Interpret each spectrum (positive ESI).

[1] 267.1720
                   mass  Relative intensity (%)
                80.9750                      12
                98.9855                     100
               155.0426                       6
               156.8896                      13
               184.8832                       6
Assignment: C12H28O4P+; most likely C12H27O4P as [M+H]+. No structure assigned. Likely class: Organic phosphoric acids and derivatives. This scan alone may not settle the call. Estimated probability 0.83. RT 29.6 min.
Structure candidates for C12H27O4P [M+H]+, most likely first: 35% Tributyl phosphate, CCCCOP(=O)(OCCCC)OCCCC; 8% Triisobutyl phosphate, CC(C)COP(=O)(OCC(C)C)OCC(C)C; 57% not listed
Peaks: 98.9855: H4O4P+

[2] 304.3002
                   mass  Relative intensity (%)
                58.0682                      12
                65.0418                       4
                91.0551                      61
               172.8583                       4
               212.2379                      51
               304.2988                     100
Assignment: Tentatively Benzododecinium, CCCCCCCCCCCC[N+](C)(C)Cc1ccccc1 or a related isomer (C21H38N, [M]+). Likely class: Benzene and substituted derivatives. Estimated probability 0.55. RT 29.6 min.
Structure candidates for C21H38N [M]+, most likely first: 55% Benzododecinium, CCCCCCCCCCCC[N+](C)(C)Cc1ccccc1; 45% not listed
Peaks: 304.2988: precursor; 212.2379: C14H30N+ (C7H8 lost); 91.0551: C7H7+

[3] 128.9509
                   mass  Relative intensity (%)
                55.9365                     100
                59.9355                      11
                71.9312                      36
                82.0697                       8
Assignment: Tentative composition C2H3Cl2O2+. Much of the strong signal is not assigned to this ion. RT 29.8 min.

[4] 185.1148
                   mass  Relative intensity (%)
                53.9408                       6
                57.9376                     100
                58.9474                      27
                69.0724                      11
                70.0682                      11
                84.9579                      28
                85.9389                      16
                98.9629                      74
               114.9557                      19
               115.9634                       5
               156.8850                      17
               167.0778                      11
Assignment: Reads as inorganic or metal-containing ion. Estimated probability 0.80. RT 29.7 min.

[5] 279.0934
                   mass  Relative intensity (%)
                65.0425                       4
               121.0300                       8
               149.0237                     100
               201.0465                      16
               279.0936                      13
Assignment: Composition C18H16OP+; not identified further. Much of the strong signal is not assigned to this ion. RT 29.7 min.

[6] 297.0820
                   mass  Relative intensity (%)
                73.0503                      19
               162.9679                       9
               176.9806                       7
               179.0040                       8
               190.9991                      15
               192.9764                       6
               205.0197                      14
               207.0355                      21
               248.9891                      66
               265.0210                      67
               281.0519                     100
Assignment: Reads as siloxane background ion. Estimated probability 0.95. RT 29.7 min.

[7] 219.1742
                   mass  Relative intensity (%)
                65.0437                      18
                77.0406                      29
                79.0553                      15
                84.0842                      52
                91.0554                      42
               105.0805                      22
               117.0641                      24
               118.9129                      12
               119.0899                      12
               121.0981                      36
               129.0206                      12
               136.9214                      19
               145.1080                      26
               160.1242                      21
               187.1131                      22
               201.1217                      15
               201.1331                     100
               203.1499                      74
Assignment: Fragments with one fitting formula: 91.0554 C7H7+, 79.0553 C6H7+. Possible markers: 91.0554 (benzyl or tropylium). RT 29.6 min.

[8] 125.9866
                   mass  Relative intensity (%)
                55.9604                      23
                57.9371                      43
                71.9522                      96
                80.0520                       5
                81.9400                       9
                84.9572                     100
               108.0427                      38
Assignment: Reads as inorganic or metal-containing ion. Estimated probability 0.80. RT 29.6 min.

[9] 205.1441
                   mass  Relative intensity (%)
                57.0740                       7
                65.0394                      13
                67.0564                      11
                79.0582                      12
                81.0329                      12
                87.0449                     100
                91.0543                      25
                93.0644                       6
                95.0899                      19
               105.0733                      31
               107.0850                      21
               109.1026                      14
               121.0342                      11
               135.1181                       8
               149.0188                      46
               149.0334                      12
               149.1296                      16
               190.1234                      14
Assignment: Tentative composition C10H21O4+. RT 29.8 min.

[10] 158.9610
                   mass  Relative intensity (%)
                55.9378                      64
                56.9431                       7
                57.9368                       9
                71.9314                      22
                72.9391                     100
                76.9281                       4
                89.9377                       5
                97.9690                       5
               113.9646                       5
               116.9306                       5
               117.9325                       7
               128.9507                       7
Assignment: Reads as inorganic or metal-containing ion. Estimated probability 0.80. RT 29.6 min.

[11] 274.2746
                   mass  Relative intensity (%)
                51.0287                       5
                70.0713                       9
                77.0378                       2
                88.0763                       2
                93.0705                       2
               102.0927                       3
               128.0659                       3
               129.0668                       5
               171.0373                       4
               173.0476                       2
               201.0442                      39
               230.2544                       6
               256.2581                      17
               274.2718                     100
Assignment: Fragments with one fitting formula: 102.0927 C5H12NO+, 88.0763 C4H10NO+. RT 29.7 min.

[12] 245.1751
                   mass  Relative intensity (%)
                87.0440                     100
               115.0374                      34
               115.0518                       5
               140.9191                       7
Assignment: C13H25O4+; most likely C13H24O4 as [M+H]+. No structure assigned. This scan alone may not settle the call. Estimated probability 0.91. RT 30.0 min.
Structure candidates for C13H24O4 [M+H]+, most likely first: 12% bis(2-methylpropyl) pentanedioate, CC(C)COC(=O)CCCC(=O)OCC(C)C; 10% dibutyl pentanedioate, CCCCOC(=O)CCCC(=O)OCCCC; 78% not listed
Peaks: 87.0440: C4H7O2+

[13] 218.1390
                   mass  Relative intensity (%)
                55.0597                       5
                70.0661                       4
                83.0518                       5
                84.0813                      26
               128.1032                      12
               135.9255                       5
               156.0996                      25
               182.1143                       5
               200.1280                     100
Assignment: Tentative composition C10H20NO4+. The call may need more than this one scan. Estimated probability 0.73. RT 29.7 min.
Peaks: 200.1280: C10H18NO3+ (H2O lost); 84.0813: C5H10N+; 70.0661: C4H8N+

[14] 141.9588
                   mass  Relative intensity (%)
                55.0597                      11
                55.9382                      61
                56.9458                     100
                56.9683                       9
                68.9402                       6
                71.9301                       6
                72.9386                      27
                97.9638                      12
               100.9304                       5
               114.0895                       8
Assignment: Reads as inorganic or metal-containing ion. Estimated probability 0.80. RT 29.8 min.

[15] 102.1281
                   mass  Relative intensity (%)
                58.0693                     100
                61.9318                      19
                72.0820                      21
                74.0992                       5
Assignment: Composition C6H16N+; not identified further. This scan alone may not settle the call. Much of the strong signal is not assigned to this ion. RT 29.6 min.

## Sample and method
Source given for the study: vinegar
Mass spectrometer: Agilent 5977B,  TripleTOF5600
Run details: material: commercial vinegar
Title: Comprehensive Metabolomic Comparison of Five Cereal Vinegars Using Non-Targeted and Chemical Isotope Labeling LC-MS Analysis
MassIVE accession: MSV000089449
